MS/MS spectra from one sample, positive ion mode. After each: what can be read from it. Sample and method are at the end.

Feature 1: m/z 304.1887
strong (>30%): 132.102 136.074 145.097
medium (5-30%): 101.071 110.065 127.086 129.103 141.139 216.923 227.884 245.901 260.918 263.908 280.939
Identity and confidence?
Best ion formula, uncertain: C13H26N3O5+. Estimated probability 0.63. Eluted at 1.6 min.
Structure candidates for C13H25N3O5 [M+H]+, most likely first: Thr-Ala-Leu, CC(C)CC(NC(=O)C(C)NC(=O)C(N)C(C)O)C(=O)O 0.05 | Thr-Ala-Ile, CCC(C)C(NC(=O)C(C)NC(=O)C(N)C(C)O)C(=O)O 0.05 | Ala-Thr-Leu, CC(C)CC(NC(=O)C(NC(=O)C(C)N)C(C)O)C(=O)O 0.04 | other 0.86

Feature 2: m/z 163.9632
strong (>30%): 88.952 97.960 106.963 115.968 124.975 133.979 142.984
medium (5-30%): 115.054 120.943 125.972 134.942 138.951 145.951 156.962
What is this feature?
Reads as inorganic or metal-containing ion. Estimated probability 0.80. Eluted at 1.6 min.

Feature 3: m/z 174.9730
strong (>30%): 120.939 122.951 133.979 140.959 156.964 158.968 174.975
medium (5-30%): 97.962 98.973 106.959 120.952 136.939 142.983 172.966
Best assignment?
Reads as inorganic or metal-containing ion. Estimated probability 0.65. Eluted at 1.6 min.

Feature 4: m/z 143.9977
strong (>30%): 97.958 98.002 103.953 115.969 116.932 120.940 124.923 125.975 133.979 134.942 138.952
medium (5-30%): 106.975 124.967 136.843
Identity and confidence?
Reads as inorganic or metal-containing ion. Estimated probability 0.65. Eluted at 1.6 min.

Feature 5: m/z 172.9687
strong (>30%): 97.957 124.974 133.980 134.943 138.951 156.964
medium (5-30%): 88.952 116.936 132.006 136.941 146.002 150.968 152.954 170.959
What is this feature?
Reads as inorganic or metal-containing ion. Estimated probability 0.80. Eluted at 1.6 min.

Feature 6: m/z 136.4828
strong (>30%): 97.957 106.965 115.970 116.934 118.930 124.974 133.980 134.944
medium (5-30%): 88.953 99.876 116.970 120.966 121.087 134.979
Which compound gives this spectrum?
Reads as inorganic or metal-containing ion. Estimated probability 0.80. Eluted at 1.7 min.

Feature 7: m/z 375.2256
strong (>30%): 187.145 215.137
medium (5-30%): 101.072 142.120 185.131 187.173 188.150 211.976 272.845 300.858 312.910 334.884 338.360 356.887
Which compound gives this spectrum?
No confident formula. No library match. Eluted at 1.7 min.

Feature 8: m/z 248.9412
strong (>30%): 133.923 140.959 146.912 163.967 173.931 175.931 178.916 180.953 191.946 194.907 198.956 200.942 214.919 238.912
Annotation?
Reads as inorganic or metal-containing ion. Estimated probability 0.65. Eluted at 1.7 min.

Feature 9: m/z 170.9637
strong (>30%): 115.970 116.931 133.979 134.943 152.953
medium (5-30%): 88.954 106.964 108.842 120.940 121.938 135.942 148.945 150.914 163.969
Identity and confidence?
Reads as inorganic or metal-containing ion. Estimated probability 0.65. Eluted at 1.7 min.

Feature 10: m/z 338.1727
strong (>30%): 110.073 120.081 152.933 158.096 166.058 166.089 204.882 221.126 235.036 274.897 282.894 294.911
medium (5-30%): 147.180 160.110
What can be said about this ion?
No confident formula. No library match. Eluted at 1.7 min.

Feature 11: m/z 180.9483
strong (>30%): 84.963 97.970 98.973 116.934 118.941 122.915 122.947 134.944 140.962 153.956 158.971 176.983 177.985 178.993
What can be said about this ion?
Reads as inorganic or metal-containing ion. Estimated probability 0.65. Eluted at 1.8 min.

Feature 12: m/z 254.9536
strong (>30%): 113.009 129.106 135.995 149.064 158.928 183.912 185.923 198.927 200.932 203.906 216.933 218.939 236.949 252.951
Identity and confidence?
Reads as inorganic or metal-containing ion. Estimated probability 0.65. Eluted at 1.8 min.

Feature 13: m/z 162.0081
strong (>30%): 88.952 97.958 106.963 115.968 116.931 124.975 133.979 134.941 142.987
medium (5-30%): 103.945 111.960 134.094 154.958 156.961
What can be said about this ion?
Reads as inorganic or metal-containing ion. This scan alone may not settle the call. Estimated probability 0.77. Eluted at 1.8 min.

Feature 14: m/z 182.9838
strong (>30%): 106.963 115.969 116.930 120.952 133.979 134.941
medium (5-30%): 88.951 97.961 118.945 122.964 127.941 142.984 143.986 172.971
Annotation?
Reads as inorganic or metal-containing ion. Estimated probability 0.65. Eluted at 1.8 min.

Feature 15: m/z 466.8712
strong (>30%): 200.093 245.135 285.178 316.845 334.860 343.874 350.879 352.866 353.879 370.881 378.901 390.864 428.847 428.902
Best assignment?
Reads as inorganic or metal-containing ion. Estimated probability 0.65. Eluted at 1.8 min.

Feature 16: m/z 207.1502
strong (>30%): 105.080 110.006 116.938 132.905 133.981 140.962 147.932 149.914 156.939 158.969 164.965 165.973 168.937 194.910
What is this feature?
No confident formula. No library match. Eluted at 1.9 min.

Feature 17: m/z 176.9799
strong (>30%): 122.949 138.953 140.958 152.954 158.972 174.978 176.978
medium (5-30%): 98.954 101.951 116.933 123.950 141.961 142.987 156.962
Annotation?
Reads as inorganic or metal-containing ion. Estimated probability 0.65. Eluted at 1.9 min.

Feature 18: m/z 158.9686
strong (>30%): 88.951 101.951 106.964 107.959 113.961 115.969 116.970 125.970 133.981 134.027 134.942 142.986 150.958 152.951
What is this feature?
Reads as inorganic or metal-containing ion. Estimated probability 0.65. Eluted at 1.9 min.

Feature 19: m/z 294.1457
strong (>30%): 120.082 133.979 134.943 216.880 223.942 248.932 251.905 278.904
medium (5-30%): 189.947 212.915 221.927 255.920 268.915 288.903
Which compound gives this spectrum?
Best ion formula, uncertain: C14H20N3O4+. This scan alone may not settle the call. Much of the strong signal is not assigned to this ion. Eluted at 1.9 min.

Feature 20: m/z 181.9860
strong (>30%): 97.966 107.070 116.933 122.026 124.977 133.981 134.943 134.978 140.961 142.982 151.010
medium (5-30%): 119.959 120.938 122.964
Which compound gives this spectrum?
Reads as inorganic or metal-containing ion. Estimated probability 0.65. Eluted at 2.0 min.

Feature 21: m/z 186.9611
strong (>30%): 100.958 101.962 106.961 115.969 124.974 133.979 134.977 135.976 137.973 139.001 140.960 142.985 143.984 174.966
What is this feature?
Reads as inorganic or metal-containing ion. Estimated probability 0.65. Eluted at 2.0 min.

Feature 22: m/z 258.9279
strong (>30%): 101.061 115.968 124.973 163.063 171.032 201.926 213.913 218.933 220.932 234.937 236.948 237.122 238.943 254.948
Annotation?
Reads as inorganic or metal-containing ion. Estimated probability 0.65. Eluted at 2.0 min.

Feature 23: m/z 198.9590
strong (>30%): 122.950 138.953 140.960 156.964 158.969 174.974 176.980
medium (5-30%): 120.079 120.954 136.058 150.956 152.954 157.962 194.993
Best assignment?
Reads as inorganic or metal-containing ion. Estimated probability 0.80. Eluted at 2.0 min.

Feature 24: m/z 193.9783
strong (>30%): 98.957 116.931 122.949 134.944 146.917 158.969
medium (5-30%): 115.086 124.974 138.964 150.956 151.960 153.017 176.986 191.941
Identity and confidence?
Reads as inorganic or metal-containing ion. Estimated probability 0.65. Eluted at 2.0 min.

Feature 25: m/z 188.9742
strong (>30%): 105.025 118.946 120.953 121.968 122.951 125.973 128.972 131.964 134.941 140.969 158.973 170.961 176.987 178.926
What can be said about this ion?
Losses from the precursor: CH4S to 140.969, 3 H2O to 134.941. No confident formula. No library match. Eluted at 2.0 min.

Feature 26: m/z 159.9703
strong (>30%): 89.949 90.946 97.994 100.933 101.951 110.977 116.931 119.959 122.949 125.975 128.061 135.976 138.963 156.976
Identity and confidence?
Reads as inorganic or metal-containing ion. Estimated probability 0.65. Eluted at 2.1 min.

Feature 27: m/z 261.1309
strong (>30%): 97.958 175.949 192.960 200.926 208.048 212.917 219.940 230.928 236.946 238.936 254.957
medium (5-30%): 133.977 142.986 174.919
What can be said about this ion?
No confident formula. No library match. Eluted at 2.1 min.

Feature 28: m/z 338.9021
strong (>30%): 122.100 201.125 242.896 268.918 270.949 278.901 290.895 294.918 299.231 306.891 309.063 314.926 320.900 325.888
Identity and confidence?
Reads as inorganic or metal-containing ion. Estimated probability 0.65. Eluted at 2.1 min.

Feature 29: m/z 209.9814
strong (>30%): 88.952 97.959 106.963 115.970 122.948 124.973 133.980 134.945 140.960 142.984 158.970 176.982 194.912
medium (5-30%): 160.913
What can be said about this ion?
Reads as inorganic or metal-containing ion. Estimated probability 0.65. Eluted at 2.1 min.

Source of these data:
Source: Homo sapiens
Acquired on: maXis
Preparation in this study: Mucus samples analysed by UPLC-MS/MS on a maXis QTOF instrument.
Sample metadata: material: sinus mucus
Project: CF sinusitis samples
